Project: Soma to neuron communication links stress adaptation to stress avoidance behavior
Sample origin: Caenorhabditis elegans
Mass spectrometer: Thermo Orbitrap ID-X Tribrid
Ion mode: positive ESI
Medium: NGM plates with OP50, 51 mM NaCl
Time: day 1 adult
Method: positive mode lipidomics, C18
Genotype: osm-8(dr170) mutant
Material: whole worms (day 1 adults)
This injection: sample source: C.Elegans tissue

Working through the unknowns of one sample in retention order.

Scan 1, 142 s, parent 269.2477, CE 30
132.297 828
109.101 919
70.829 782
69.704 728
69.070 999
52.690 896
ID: Composition C17H33O2+; not identified further. A better scan would help confirm this. The spectrum may be mixed.

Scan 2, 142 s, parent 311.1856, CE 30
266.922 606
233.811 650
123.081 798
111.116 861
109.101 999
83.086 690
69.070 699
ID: Tentative composition C17H27O5+. A better scan would help confirm this. The spectrum may be mixed.
Peaks:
- m/z 123.081 C8H11O+
- m/z 111.116 C8H15+
- m/z 109.101 C8H13+
- m/z 83.086 C6H11+
- m/z 69.070 C5H9+

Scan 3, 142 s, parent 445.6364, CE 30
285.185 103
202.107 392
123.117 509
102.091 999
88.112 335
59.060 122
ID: By mass alone: 123.117 C9H15+, 102.091 C5H12NO+, 88.112 C5H14N+, 59.060 C2H7N2+. The spectrum may be mixed.

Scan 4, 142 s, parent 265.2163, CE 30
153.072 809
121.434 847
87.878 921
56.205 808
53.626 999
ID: Tentative composition C17H29O2+. This ion alone may not settle the call. Some main peaks are unassigned, so the spectrum may be mixed. The spectrum may be mixed.

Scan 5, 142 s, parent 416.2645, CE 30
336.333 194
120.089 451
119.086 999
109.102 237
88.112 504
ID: By mass alone: 119.086 C9H11+, 88.112 C5H14N+. The spectrum may be mixed.

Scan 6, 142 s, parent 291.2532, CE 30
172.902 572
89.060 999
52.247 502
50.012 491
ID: Composition C16H35O4+; not identified further. A better scan would help confirm this. Some main peaks are unassigned, so the spectrum may be mixed. The spectrum may be mixed.

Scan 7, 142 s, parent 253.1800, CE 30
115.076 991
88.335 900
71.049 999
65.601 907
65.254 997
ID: Tentative composition C15H25O3+. A better scan would help confirm this. Some main peaks are unassigned, so the spectrum may be mixed. The spectrum may be mixed.

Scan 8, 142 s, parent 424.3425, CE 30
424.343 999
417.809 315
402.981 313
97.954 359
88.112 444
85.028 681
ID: Composition C25H46NO4+; not identified further. Likely class: Fatty Acyls. A better scan would help confirm this. The spectrum may be mixed.
Peaks:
- m/z 424.343 precursor
- m/z 88.112 C5H14N+
- m/z 85.028 C4H5O2+

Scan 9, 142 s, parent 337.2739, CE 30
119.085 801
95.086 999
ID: Tentatively the lipid MG 18:2 (C21H38O4, [M+H-H2O]+). A better scan would help confirm this. The spectrum may be mixed.
Peaks:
- m/z 119.085 C9H11+
- m/z 95.086 C7H11+

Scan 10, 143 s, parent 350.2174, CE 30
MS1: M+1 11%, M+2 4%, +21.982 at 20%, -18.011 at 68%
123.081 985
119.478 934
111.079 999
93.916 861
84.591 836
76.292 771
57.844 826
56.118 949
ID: Composition C16H32NO7+; not identified further. A better scan would help confirm this. Some main peaks are unassigned, so the spectrum may be mixed.

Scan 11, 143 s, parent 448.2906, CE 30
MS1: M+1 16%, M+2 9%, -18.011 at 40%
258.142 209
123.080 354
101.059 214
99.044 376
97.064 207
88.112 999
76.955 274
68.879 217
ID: Tentative composition C22H42NO8+.
Peaks:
- m/z 123.080 C8H11O+
- m/z 101.059 C5H9O2+
- m/z 99.044 C5H7O2+
- m/z 97.064 C6H9O+
- m/z 88.112 C5H14N+

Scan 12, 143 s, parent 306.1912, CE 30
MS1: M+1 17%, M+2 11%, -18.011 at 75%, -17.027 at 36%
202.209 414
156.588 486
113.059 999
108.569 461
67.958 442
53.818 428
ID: Composition C14H28NO6+; not identified further. A better scan would help confirm this. Some main peaks are unassigned, so the spectrum may be mixed.

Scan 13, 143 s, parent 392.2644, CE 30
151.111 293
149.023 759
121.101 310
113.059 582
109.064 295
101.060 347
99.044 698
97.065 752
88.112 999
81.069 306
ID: Tentative composition C19H38NO7+. The spectrum may be mixed.
Peaks:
- m/z 151.111 C10H15O+
- m/z 149.023 C8H5O3+
- m/z 121.101 C9H13+
- m/z 113.059 C6H9O2+
- m/z 109.064 C7H9O+
- m/z 101.060 C5H9O2+
- m/z 99.044 C5H7O2+
- m/z 97.065 C6H9O+
- m/z 88.112 C5H14N+
- m/z 81.069 C6H9+

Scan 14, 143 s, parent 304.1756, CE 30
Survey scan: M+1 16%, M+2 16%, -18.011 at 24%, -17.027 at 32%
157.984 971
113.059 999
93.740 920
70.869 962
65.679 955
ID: Tentative composition C14H26NO6+. A better scan would help confirm this. Some main peaks are unassigned, so the spectrum may be mixed.

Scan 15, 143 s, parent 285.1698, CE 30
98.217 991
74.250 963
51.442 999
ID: Tentative composition C15H25O5+. A better scan would help confirm this. Some main peaks are unassigned, so the spectrum may be mixed. The spectrum may be mixed.
